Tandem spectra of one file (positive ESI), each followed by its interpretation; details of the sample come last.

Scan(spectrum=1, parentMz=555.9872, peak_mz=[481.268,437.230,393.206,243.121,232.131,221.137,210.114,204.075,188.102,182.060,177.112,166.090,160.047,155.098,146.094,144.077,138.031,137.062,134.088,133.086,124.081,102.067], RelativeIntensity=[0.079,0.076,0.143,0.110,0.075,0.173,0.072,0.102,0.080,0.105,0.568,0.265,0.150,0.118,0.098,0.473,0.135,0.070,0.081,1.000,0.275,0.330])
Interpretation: No confident formula. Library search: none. It comes off at 5.4 min.

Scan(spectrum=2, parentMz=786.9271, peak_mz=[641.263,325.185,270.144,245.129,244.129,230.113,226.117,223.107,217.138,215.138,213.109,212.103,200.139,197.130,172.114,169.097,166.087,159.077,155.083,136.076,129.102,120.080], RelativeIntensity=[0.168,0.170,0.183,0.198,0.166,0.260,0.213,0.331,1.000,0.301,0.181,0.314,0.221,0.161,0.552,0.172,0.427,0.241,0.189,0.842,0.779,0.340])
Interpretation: By mass alone: 120.080 C8H10N+. Possible markers: 120.080 (phenylalanine immonium). No confident formula. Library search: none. It comes off at 6.1 min.

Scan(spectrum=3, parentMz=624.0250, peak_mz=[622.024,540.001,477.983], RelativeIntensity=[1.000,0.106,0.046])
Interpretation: Reads as inorganic or metal-containing ion. This scan alone may not settle the call. It comes off at 5.6 min.

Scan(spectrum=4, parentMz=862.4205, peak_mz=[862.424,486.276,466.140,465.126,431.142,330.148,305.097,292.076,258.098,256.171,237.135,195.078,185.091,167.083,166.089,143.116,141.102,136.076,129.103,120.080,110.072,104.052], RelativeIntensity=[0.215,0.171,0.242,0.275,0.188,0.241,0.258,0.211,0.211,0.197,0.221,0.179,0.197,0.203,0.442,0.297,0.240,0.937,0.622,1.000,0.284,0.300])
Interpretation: By mass alone: 136.076 C8H10NO+, 129.103 C6H13N2O+, 120.080 C8H10N+. Possible markers: 136.076 (tyrosine immonium), 120.080 (phenylalanine immonium). No confident formula. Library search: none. It comes off at 5.9 min.

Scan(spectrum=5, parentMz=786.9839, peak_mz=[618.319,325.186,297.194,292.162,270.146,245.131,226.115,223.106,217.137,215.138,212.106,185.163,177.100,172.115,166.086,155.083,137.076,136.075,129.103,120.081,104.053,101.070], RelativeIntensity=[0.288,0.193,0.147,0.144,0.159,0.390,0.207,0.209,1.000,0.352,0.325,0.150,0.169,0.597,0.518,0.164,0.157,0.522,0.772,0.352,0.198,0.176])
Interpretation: By mass alone: 120.081 C8H10N+, 101.070 C4H9N2O+. Possible markers: 120.081 (phenylalanine immonium). No confident formula. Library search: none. It comes off at 6.2 min.

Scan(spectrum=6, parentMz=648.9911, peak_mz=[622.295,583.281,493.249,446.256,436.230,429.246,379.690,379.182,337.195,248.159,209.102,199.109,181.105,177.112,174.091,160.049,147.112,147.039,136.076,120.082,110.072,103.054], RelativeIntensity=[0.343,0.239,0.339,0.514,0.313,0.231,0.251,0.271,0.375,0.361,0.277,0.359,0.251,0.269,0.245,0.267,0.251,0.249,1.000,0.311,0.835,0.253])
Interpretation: By mass alone: 136.076 C8H10NO+. Possible markers: 136.076 (tyrosine immonium). No confident formula. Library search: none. It comes off at 5.9 min.

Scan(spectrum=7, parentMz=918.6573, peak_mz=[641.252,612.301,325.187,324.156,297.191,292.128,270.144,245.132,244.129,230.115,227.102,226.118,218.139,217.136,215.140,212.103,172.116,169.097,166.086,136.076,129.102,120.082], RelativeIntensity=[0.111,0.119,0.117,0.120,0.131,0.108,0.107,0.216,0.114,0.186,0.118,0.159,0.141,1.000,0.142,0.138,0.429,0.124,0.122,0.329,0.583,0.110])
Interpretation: By mass alone: 136.076 C8H10NO+, 120.082 C8H10N+. Possible markers: 136.076 (tyrosine immonium). No confident formula. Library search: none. It comes off at 5.8 min.

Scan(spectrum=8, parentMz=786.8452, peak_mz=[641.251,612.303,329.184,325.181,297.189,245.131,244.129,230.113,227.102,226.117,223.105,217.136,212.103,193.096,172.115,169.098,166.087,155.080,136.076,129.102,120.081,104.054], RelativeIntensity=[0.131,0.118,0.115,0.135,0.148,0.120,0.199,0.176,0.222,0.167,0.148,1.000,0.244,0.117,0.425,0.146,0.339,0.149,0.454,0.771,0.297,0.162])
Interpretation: By mass alone: 120.081 C8H10N+. Possible markers: 120.081 (phenylalanine immonium). No confident formula. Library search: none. It comes off at 5.9 min.

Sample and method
Organism: Homo sapiens
Instrument: maXis
Method: aqueous extract, maXis
Material: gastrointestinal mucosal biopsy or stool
Study: Human dataset
MassIVE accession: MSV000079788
